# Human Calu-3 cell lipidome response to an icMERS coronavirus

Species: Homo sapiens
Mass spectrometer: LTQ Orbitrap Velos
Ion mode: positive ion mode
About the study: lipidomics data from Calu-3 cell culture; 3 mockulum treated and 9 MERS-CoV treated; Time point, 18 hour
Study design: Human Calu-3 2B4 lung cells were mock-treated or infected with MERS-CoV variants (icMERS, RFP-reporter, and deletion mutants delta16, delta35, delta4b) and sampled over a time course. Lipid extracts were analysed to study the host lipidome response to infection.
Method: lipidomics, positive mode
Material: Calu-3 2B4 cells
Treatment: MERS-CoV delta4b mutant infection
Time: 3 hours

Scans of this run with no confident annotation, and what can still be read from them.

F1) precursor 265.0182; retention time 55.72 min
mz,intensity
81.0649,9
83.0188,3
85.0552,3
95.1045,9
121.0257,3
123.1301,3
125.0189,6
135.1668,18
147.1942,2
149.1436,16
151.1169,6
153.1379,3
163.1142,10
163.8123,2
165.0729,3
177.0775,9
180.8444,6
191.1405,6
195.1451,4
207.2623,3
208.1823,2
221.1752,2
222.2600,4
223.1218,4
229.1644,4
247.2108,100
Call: Reads as inorganic or metal-containing ion. This scan alone may not settle the call.

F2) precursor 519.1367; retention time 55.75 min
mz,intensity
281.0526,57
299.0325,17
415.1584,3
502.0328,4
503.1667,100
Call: Reads as siloxane background ion. This scan alone may not settle the call.

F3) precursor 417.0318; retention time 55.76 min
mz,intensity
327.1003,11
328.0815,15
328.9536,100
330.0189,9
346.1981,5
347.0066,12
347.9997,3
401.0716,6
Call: Reads as inorganic or metal-containing ion. This scan alone may not settle the call.

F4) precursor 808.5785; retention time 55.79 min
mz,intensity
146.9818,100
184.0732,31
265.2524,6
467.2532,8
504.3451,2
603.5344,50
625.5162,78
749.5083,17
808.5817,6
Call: Neutral losses: C3H9N to 749.5083. Tentatively the lipid PC 36:2 (C44H84NO8P, [M+Na]+). This scan alone may not settle the call.

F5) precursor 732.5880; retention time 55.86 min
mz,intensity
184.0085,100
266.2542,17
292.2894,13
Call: Best ion formula, uncertain: C41H83NO7P+. This scan alone may not settle the call.

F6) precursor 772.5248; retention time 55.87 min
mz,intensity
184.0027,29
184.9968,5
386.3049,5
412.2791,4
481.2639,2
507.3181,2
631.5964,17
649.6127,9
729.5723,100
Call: Best ion formula, uncertain: C43H76NNaO7P+. This scan alone may not settle the call. Some main peaks are unassigned, so the spectrum may be mixed.

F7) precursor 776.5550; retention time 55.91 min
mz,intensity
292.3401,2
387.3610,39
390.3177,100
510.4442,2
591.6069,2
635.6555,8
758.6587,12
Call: Best ion formula, uncertain: C45H79NO7P+. This scan alone may not settle the call.

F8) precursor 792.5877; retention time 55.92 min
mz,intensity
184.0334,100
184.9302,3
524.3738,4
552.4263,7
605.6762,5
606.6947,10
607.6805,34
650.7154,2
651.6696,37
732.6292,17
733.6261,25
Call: Best ion formula, uncertain: C46H83NO7P+. This scan alone may not settle the call. Some main peaks are unassigned, so the spectrum may be mixed.

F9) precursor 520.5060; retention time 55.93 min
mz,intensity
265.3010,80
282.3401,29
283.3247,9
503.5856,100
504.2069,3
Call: The ion is C34H66NO2+. This scan alone may not settle the call. Some main peaks are unassigned, so the spectrum may be mixed.

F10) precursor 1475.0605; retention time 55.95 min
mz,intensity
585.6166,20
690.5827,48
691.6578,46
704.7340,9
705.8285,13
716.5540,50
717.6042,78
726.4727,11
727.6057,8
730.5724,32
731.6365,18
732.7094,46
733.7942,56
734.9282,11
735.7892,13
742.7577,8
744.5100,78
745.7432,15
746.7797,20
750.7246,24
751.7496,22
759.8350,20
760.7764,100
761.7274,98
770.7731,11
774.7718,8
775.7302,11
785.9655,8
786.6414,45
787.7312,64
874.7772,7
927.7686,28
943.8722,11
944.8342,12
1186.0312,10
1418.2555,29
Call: Best ion formula, uncertain: C81H154NO17P2+. Some main peaks are unassigned, so the spectrum may be mixed.

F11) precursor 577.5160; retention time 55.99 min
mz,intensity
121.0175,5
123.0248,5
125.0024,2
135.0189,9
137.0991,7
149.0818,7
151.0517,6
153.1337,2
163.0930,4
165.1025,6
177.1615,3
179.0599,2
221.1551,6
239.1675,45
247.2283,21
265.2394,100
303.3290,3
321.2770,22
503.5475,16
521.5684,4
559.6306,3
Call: The ion is C37H69O4+. This scan alone may not settle the call.

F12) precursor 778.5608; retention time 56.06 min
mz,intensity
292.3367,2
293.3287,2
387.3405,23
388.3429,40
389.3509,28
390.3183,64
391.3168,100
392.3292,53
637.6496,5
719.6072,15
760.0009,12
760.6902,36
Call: Best ion formula, uncertain: C45H79NO7P+. What was isolated is the M+2 isotope of that ion.

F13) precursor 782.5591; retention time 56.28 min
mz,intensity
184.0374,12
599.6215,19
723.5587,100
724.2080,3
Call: The ion is C42H82NNaO8P+. This scan alone may not settle the call.

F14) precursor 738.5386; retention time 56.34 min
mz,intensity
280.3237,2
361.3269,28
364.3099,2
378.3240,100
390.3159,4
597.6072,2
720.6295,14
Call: The ion is C42H77NO7P+. Class: Glycerophospholipids. This scan alone may not settle the call.

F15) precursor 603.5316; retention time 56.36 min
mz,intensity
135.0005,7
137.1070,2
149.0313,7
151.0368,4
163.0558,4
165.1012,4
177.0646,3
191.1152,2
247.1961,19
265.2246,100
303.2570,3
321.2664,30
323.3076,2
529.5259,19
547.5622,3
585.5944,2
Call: The ion is C39H71O4+. This scan alone may not settle the call. Some main peaks are unassigned, so the spectrum may be mixed.

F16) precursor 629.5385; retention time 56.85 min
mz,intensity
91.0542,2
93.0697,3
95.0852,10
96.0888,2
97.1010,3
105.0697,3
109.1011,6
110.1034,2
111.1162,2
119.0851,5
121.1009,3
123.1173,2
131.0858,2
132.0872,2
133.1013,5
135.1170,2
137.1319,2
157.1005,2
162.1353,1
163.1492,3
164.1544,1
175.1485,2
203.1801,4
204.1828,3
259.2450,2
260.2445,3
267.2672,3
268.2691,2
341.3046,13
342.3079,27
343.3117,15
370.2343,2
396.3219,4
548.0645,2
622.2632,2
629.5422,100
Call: Best ion formula, uncertain: C41H71O4+. What was isolated is the M+2 isotope of that ion.
